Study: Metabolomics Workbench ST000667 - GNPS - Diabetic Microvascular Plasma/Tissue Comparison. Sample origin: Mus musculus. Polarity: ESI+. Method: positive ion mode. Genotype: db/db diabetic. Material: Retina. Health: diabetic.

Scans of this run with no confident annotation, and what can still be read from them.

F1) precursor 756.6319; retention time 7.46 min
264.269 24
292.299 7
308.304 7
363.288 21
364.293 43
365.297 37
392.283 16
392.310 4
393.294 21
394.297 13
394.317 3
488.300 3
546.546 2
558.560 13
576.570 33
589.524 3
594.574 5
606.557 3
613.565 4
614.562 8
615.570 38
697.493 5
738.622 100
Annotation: Likely the lipid HexCer 38:1;O2 (C44H85NO8, [M+H]+). A better scan would help confirm this. Confidence 0.88.
Peaks:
738.622 C44H84NO7+ (loss of H2O)
615.570 C41H75O3+ (loss of C3H11NO5)
576.570 C38H74NO2+ (loss of C6H12O6)
558.560 C38H72NO+ (loss of C6H14O7)
394.297 C23H40NO4+
363.288 C23H39O3+
292.299 C20H38N+
264.269 C18H34N+

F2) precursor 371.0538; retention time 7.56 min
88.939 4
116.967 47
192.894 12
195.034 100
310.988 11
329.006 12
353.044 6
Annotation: Reads as metal adduct ion. Confidence 0.78.

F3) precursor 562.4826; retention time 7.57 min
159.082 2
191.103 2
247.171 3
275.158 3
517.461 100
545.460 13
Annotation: Tentative formulas, best first: C35H64NO4+ (37% of fragment height). Neutral losses: CH3NO to 517.461.

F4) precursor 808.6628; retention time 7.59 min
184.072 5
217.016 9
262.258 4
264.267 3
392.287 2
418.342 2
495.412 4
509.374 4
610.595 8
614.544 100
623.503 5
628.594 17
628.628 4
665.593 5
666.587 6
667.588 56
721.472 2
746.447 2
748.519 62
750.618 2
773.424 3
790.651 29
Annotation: Tentative composition C48H90NO8+.

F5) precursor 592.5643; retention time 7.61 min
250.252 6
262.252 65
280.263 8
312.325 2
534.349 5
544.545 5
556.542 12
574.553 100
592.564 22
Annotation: A weak lead: Cer 38:2;O2, C38H73NO3, [M+H]+. Confidence 0.59.
Peaks:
592.564 C38H74NO3+ (precursor)
574.553 C38H72NO2+ (loss of H2O)
544.545 C37H70NO+ (loss of CH4O2)
280.263 C18H34NO+
262.252 C18H32N+
250.252 C17H32N+

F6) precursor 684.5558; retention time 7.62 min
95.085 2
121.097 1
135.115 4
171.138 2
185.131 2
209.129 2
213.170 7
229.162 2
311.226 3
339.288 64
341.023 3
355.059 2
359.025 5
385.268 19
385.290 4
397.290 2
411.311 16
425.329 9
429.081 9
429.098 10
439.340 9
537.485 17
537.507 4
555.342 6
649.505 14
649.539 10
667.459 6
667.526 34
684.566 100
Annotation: C43H74NO5+; most likely C43H70O5 as [M+NH4]+. No structure assigned. Confidence 0.76.
Peaks:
667.526 C43H71O5+ (loss of NH3)
649.539 C43H71NO3+•
537.485 C34H65O4+ (loss of C9H9NO)
439.340 C26H47O5+
425.329 C28H43NO2+•
411.311 C24H43O5+
339.288 C21H39O3+

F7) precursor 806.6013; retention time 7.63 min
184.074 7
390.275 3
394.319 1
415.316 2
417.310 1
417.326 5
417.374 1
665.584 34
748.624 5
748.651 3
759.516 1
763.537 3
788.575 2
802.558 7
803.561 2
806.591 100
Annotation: Tentative composition C47H85NO7P+.

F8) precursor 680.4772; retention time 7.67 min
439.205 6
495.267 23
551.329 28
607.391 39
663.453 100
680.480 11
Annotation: [M+NH4]+ of C42H63O4P; probably Tris(2,4-di-tert-butylphenyl)phosphate, CC(C)(C)c1ccc(OP(=O)(Oc2ccc(C(C)(C)C)cc2C(C)(C)C)Oc2ccc(C(C)(C)C)cc2C(C)(C)C)c(C(C)(C)C)c1 or a near isomer. Class: Organic phosphoric acids and derivatives. Confidence 0.78.
Peaks:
680.480 C42H67NO4P+ (precursor)
663.453 C42H64O4P+ (loss of NH3)
607.391 C38H56O4P+ (loss of C4H11N)
551.329 C34H48O4P+ (loss of C8H19N)
495.267 C30H40O4P+ (loss of C12H27N)
439.205 C26H32O4P+
Structure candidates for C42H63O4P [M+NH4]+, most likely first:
Tris(2,4-di-tert-butylphenyl)phosphate, CC(C)(C)c1ccc(OP(=O)(Oc2ccc(C(C)(C)C)cc2C(C)(C)C)Oc2ccc(C(C)(C)C)cc2C(C)(C)C)c(C(C)(C)C)c1: 0.36
tris(3,5-ditert-butylphenyl) phosphate, CC(C)(C)c1cc(OP(=O)(Oc2cc(C(C)(C)C)cc(C(C)(C)C)c2)Oc2cc(C(C)(C)C)cc(C(C)(C)C)c2)cc(C(C)(C)C)c1: 0.04
not listed: 0.60
